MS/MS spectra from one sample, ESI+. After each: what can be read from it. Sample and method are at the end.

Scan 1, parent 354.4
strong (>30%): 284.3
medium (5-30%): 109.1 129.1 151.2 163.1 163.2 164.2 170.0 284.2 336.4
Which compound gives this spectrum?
Best ion formula, uncertain: C24H52N+. Observed at 9.7 min.

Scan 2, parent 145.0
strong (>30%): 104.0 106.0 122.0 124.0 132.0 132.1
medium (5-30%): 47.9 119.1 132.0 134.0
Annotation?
Likely inorganic or metal-containing ion. Estimated probability 0.80. Observed at 12.4 min.

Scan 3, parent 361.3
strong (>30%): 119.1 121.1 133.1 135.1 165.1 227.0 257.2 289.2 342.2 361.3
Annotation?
Main product ions: 289.2 C18H25O3+, 257.2 C16H33O2+. Best ion formula, uncertain: C23H37O3+. Observed at 7.4 min.

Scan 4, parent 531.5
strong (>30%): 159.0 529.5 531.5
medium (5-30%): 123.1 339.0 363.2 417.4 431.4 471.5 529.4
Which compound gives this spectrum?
Best ion formula, uncertain: C34H68KO+. Another ion of the same compound would help confirm this. Observed at 9.8 min.

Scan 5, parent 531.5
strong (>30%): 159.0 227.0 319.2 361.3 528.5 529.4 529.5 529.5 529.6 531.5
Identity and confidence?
Best ion formula, uncertain: C34H68KO+. Another ion of the same compound would help confirm this. Observed at 9.9 min.

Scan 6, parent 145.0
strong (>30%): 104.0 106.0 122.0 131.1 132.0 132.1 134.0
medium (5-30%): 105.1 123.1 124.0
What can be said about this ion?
Likely inorganic or metal-containing ion. Estimated probability 0.80. Observed at 9.8 min.

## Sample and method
Organisms in the study include: Acropora, Porites
Acquired on: maXis
Material: coral or algae tissue disc
Method: maXis qTOF positive mode
Extract: 70% methanol
Setting: Starbuck island
Transect sample: D
Title: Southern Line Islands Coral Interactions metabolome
